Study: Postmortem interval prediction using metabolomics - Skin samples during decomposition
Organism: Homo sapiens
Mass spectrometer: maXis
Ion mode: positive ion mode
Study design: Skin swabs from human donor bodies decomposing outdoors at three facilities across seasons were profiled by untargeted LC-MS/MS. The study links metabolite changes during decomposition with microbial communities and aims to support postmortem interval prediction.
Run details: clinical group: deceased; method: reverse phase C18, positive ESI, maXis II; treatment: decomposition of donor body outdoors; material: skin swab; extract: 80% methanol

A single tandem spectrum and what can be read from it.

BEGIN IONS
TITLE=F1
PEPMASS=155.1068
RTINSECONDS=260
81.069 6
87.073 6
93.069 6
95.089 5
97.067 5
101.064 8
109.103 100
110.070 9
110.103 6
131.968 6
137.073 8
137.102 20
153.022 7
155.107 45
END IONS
The ion is C9H15O2+. A better scan would help confirm this.
